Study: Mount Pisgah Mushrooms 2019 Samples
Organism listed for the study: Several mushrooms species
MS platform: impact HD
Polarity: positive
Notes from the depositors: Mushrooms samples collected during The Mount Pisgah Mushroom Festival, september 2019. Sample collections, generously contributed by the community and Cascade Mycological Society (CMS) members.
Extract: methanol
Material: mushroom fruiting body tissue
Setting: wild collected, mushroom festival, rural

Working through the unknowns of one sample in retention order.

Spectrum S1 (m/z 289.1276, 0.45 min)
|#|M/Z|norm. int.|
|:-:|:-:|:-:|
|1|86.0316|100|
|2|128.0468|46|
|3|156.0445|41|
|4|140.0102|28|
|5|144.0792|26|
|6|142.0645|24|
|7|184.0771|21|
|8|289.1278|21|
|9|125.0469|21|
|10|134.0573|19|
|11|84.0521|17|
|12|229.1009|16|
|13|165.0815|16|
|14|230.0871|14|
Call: Fragments with one fitting formula: 142.0645 C10H8N+. No confident formula. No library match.

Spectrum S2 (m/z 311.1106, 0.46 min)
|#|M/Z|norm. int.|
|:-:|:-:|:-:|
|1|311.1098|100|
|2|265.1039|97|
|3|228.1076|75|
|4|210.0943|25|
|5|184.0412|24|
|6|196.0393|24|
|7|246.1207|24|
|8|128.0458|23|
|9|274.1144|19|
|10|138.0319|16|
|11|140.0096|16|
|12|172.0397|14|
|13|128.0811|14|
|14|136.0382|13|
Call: Mass differences fit CH2O2 to 265.1039. Fragments with one fitting formula: 128.0811 C5H10N3O+. No confident formula. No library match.

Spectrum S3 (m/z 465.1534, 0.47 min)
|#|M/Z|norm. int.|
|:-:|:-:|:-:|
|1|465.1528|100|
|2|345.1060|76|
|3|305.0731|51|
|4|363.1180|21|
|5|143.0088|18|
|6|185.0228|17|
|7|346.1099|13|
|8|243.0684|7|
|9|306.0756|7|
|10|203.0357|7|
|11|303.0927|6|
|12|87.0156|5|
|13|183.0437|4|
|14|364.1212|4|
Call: Ranked ion formulas (unconfirmed): C22H29N2O5S2+ (score 0.16, explains 96%). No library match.

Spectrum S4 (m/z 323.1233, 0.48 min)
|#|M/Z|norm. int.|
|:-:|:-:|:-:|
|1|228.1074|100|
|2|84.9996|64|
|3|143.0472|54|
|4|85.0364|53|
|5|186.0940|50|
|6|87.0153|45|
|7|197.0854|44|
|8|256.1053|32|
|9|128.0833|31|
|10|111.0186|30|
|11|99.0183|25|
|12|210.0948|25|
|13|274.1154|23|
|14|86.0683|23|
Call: Fragments with one fitting formula: 111.0186 C4H3N2O2+, 99.0183 C3H3N2O2+. No confident formula. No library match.

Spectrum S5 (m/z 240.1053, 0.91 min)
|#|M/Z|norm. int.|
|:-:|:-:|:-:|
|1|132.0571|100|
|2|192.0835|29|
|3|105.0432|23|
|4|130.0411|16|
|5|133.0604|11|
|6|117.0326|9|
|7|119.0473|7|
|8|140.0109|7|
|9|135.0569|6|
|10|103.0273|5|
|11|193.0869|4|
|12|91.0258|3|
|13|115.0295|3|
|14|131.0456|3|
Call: Ranked ion formulas (unconfirmed): C12H18NO2S+ (score 0.09, explains 35%). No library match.

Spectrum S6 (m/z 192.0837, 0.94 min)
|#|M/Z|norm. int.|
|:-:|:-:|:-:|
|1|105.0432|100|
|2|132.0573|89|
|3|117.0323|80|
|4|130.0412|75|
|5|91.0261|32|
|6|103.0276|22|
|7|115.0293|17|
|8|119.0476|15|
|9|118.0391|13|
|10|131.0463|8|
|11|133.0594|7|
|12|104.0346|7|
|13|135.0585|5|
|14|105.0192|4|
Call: No confident formula. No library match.

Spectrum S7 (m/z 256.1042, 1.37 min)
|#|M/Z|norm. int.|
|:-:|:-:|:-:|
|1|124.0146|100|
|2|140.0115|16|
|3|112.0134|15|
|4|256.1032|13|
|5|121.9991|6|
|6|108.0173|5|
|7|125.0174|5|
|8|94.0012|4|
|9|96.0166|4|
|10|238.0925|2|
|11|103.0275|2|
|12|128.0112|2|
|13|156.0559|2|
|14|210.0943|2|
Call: No confident formula. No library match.

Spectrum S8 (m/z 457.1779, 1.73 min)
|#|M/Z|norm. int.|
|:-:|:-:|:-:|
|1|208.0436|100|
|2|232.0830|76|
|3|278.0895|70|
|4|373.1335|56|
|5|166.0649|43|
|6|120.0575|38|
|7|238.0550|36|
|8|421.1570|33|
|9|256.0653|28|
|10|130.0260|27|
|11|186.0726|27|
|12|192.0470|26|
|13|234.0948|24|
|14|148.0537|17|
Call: Likely calcium adduct ion: CaC15H35N3O8S+.

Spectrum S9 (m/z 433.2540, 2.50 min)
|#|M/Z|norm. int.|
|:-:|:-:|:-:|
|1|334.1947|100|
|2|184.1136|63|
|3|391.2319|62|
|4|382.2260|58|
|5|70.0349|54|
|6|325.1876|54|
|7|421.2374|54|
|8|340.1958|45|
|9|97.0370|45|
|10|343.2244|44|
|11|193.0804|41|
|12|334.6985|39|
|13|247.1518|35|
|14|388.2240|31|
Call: No confident formula. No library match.

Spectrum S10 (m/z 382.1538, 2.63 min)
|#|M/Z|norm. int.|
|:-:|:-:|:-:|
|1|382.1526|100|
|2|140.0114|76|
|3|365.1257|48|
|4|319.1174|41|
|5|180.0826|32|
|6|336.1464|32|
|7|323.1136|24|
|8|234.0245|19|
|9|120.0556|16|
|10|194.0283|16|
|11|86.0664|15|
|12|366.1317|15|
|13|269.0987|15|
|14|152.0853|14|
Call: Mass differences fit NH3 to 365.1257, CH2O2 to 336.1464. Fragments with one fitting formula: 120.0556 C6H6N3+. No confident formula. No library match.

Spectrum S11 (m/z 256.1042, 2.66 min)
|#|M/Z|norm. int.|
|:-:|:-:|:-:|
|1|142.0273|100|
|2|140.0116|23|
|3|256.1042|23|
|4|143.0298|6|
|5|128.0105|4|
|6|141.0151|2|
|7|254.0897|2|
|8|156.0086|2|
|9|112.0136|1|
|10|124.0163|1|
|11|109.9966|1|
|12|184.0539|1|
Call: No confident formula. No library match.

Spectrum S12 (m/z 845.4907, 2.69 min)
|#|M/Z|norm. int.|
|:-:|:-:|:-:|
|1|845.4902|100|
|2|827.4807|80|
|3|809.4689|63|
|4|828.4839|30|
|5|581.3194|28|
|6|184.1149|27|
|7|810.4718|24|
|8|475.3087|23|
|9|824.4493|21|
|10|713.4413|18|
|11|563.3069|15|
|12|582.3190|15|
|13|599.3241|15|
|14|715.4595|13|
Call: Mass differences fit H2O to 827.4807, 2 H2O to 809.4689. No confident formula. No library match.

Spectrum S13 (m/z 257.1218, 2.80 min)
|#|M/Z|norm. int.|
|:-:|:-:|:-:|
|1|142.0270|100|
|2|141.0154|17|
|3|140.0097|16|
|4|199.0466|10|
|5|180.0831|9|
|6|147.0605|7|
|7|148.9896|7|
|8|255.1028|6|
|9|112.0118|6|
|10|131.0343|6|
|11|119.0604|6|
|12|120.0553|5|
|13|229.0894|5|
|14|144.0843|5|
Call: No confident formula. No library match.

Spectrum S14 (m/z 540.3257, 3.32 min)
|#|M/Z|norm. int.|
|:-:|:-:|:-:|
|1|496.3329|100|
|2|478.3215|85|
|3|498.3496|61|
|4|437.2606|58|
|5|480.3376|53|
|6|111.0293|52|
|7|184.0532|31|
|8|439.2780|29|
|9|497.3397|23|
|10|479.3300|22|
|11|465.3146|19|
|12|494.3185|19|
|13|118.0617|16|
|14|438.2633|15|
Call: Mass differences fit CO2 to 496.3329, CH2O2 to 494.3185. No confident formula. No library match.

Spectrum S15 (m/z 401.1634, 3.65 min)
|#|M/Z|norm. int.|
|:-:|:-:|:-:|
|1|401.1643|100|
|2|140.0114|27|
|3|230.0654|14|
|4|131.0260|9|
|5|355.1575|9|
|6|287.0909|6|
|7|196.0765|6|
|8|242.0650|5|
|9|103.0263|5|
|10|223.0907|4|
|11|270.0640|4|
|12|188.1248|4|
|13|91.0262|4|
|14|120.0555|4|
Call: Mass differences fit CH2O2 to 355.1575. Fragments with one fitting formula: 120.0555 C6H6N3+. No confident formula. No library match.

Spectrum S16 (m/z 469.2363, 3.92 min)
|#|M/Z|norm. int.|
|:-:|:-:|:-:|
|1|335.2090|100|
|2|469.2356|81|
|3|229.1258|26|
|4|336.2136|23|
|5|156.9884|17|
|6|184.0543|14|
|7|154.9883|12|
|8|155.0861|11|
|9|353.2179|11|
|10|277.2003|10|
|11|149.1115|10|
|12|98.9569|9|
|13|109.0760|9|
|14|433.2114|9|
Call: Fragments with one fitting formula: 155.0861 C12H11+, 109.0760 C6H9N2+. No confident formula. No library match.

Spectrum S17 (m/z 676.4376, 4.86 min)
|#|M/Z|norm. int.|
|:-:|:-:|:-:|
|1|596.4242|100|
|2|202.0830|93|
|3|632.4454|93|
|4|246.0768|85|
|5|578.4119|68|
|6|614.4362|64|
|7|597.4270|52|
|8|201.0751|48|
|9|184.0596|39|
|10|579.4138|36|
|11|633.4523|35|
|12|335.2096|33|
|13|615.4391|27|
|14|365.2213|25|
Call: Mass differences fit CO2 to 632.4454. Ranked ion formulas (unconfirmed): C38H63NO7P+ (score 0.08, explains 93%). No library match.

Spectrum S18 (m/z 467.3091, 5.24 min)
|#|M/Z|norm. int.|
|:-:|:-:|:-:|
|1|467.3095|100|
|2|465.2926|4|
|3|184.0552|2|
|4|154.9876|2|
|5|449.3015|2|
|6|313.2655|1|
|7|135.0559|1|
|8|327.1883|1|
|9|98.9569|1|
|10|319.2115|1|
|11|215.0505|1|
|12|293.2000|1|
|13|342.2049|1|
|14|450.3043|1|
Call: No confident formula. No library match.

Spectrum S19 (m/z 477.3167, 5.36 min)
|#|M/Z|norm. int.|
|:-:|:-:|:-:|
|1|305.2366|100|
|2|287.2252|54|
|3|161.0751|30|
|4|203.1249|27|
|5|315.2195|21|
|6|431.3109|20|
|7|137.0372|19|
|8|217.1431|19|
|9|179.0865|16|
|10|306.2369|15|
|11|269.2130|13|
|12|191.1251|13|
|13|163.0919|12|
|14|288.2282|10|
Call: Mass differences fit CH2O2 to 431.3109. No confident formula. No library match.

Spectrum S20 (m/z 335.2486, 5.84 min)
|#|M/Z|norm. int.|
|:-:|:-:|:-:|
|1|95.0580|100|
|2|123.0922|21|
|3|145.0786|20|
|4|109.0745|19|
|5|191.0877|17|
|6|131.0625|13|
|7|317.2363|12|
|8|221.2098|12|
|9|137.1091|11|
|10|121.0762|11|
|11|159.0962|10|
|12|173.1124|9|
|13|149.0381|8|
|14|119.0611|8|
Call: Mass differences fit H2O to 317.2363. Fragments with one fitting formula: 123.0922 C7H11N2+, 121.0762 C7H9N2+. No confident formula. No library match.

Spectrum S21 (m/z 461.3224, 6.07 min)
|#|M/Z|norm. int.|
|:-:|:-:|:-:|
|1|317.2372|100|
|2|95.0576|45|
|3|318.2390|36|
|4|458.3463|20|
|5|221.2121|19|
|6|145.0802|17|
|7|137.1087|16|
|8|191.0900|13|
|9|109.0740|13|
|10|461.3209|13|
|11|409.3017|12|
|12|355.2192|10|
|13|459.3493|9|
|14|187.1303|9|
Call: No confident formula. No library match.

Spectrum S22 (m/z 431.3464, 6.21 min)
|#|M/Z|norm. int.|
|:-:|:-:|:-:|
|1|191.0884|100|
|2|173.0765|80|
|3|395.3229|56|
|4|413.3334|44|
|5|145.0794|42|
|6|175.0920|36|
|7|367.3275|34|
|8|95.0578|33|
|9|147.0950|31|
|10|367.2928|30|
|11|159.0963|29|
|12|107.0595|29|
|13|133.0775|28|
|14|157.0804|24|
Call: Mass differences fit H2O to 413.3334, 2 H2O to 395.3229. Fragments with one fitting formula: 107.0595 C6H7N2+. No confident formula. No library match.

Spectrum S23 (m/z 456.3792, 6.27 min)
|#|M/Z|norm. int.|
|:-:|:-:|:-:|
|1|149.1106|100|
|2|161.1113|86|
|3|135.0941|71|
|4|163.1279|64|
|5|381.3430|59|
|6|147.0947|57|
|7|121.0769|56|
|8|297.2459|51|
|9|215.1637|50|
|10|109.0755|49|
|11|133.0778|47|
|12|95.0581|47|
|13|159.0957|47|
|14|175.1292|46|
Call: Fragments with one fitting formula: 109.0755 C6H9N2+. No confident formula. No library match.

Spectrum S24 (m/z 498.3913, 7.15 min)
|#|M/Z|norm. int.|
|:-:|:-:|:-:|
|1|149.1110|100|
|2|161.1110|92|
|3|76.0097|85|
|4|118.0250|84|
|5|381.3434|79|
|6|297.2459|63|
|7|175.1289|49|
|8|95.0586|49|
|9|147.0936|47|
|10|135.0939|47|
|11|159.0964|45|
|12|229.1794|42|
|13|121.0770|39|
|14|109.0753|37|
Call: Fragments with one fitting formula: 109.0753 C6H9N2+. No confident formula. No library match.

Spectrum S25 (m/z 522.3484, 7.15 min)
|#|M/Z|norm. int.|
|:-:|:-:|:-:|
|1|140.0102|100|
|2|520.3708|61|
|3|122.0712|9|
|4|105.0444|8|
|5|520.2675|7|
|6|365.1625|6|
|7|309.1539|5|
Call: Fragments with one fitting formula: 122.0712 C6H8N3+, 105.0444 C6H5N2+. No confident formula. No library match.

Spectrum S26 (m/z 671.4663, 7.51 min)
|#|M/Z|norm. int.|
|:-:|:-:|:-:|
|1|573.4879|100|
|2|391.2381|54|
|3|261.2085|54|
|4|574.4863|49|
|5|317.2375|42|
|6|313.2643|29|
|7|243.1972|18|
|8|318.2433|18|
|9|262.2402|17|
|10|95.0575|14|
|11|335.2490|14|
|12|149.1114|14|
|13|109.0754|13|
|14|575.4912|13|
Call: Ion C37H68O8P+, likely [M+H]+ of C37H67O8P; structure open.

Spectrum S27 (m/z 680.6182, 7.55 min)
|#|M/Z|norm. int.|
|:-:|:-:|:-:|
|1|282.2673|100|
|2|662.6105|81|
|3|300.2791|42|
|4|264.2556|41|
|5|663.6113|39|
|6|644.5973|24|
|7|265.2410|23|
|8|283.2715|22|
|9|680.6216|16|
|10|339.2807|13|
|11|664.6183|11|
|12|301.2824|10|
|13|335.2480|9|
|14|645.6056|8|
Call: Ion formula probably C42H82NO5+.

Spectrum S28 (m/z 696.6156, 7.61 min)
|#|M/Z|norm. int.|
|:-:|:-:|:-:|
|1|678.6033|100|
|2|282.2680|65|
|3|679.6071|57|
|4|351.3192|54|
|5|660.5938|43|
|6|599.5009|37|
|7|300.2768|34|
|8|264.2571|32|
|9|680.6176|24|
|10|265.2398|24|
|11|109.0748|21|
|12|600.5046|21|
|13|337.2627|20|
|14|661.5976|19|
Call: Mass differences fit H2O to 678.6033, 2 H2O to 660.5938. No confident formula. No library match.

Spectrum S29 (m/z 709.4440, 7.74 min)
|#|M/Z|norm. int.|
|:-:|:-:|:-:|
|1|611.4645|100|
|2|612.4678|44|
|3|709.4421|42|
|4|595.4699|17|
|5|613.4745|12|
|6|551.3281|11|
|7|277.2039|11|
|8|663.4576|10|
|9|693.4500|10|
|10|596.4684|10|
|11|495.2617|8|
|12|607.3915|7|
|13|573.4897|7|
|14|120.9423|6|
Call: Composition C37H67NaO9P+; not identified further. Another ion of the same compound would help confirm this.
